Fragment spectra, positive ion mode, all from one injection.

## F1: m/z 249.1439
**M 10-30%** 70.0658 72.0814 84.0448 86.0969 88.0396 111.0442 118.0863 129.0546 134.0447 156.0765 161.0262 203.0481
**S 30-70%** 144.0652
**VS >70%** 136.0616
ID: Fragments with one fitting formula: 136.0616 C5H6N5+, 129.0546 C6H9O3+, 118.0863 C5H12NO2+, 88.0396 C3H6NO2+, 86.0969 C5H12N+, 84.0448 C4H6NO+. Possible markers: 136.0616 (protonated adenine), 86.0969 (leucine or isoleucine immonium). No formula scored well. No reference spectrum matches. Elutes at 27 s.

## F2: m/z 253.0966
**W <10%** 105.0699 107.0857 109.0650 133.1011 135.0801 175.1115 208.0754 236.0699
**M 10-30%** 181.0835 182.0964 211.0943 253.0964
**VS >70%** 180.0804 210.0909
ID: [M+H]+ of C15H12N2O2; best candidate, uncertain: Oxcarbazepine, NC(=O)N1c2ccccc2CC(=O)c2ccccc21. Class: Benzazepines. Estimated probability 0.59. Elutes at 172 s.
Assigned peaks: m/z 253.0964 precursor; m/z 236.0699 C15H10NO2+ (loss of NH3); m/z 210.0909 C14H12NO+ (loss of HNCO); m/z 208.0754 C14H10NO+ (loss of CH3NO); m/z 182.0964 C13H12N+ (loss of C2HNO2); m/z 180.0804 C13H10N+ (loss of C2H3NO2); m/z 109.0650 C7H9O+
Possible structures for C15H12N2O2 [M+H]+ (probability): Oxcarbazepine, NC(=O)N1c2ccccc2CC(=O)c2ccccc21: 0.59; Carbamazepine-10,11-epoxide, NC(=O)N1c2ccccc2C2OC2c2ccccc21: 0.19; other: 0.22

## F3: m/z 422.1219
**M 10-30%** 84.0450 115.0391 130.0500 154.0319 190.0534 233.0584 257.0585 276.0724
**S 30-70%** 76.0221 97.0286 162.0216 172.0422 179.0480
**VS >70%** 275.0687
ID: Ion C15H24N3O9S+, likely [M+H]+ of C15H23N3O9S; structure open. Class: Carboxylic acids and derivatives. Estimated probability 0.96. Elutes at 25 s.
Assigned peaks: m/z 257.0585 C10H13N2O4S+; m/z 233.0584 C8H13N2O4S+; m/z 190.0534 C7H12NO3S+; m/z 172.0422 C7H10NO2S+; m/z 162.0216 C5H8NO3S+; m/z 154.0319 C7H8NOS+; m/z 130.0500 C5H8NO3+; m/z 115.0391 C5H7O3+; m/z 97.0286 C5H5O2+; m/z 84.0450 C4H6NO+; m/z 76.0221 C2H6NS+

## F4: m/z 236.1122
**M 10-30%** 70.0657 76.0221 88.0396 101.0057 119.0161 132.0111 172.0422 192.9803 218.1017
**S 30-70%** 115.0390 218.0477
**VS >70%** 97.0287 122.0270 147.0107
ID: The ion is C9H18NO6+. A better scan would help confirm this. Much of the strong signal is not assigned to this ion. Elutes at 19 s.

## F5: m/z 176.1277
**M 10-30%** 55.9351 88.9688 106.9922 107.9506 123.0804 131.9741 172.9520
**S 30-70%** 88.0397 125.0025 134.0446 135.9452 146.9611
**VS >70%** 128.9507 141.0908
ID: The ion is C8H18NO3+. Much of the strong signal is not assigned to this ion. Elutes at 91 s.

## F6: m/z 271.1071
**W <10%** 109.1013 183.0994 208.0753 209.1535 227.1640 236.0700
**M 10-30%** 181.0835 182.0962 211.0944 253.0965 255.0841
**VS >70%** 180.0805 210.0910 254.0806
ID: [M+H]+ of C15H14N2O3, probably 10,11-Dihydro-10,11-dihydroxycarbamazepine, NC(=O)N1c2ccccc2C(O)C(O)c2ccccc21. Class: Benzazepines. Estimated probability 0.79. Elutes at 172 s.
Assigned peaks: m/z 254.0806 C15H12NO3+ (loss of NH3); m/z 236.0700 C15H10NO2+ (loss of H2O + NH3); m/z 210.0910 C14H12NO+ (loss of CH3NO2); m/z 208.0753 C14H10NO+ (loss of CH5NO2); m/z 182.0962 C13H12N+ (loss of C2H3NO3); m/z 180.0805 C13H10N+ (loss of C2H5NO3)
Possible structures for C15H14N2O3 [M+H]+ (probability): 10,11-Dihydro-10,11-dihydroxycarbamazepine, NC(=O)N1c2ccccc2C(O)C(O)c2ccccc21: 0.79; NC(=O)N1C2=CC(O)C(O)C=C2C=Cc2ccccc21: 0.06; other: 0.15

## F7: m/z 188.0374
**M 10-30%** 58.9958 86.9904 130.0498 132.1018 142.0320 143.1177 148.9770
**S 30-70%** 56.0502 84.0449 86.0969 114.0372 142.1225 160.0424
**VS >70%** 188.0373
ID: Ion formula probably C7H10NO3S+. Estimated probability 0.65. Elutes at 40 s.
Assigned peaks: m/z 188.0373 precursor; m/z 160.0424 C6H10NO2S+ (loss of CO); m/z 142.0320 C6H8NOS+ (loss of CH2O2); m/z 130.0498 C5H8NO3+ (loss of C2H2S); m/z 114.0372 C5H8NS+ (loss of C2H2O3); m/z 86.9904 C3H3OS+; m/z 84.0449 C4H6NO+; m/z 58.9958 C2H3S+; m/z 56.0502 C3H6N+

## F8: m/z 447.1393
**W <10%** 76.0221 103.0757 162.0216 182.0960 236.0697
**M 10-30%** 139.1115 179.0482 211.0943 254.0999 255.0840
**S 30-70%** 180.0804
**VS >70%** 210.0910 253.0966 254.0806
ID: Tentatively NC(=O)N1c2ccccc2C(O)C(OC2OC(C(=O)O)C(O)C(O)C2O)c2ccccc21 or a related isomer (C21H22N2O9, [M+H]+). Estimated probability 0.59. Elutes at 164 s.
Assigned peaks: m/z 254.0806 C15H12NO3+; m/z 253.0966 C15H13N2O2+; m/z 210.0910 C14H12NO+; m/z 182.0960 C13H12N+; m/z 180.0804 C13H10N+; m/z 139.1115 C9H15O+; m/z 103.0757 C5H11O2+
Possible structures for C21H22N2O9 [M+H]+ (probability): NC(=O)N1c2ccccc2C(O)C(OC2OC(C(=O)O)C(O)C(O)C2O)c2ccccc21: 0.59; other: 0.41

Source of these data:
Sample origin: Homo sapiens
MS platform: Q Exactive
Study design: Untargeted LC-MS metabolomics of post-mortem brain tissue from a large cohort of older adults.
Material: brain tissue
Study: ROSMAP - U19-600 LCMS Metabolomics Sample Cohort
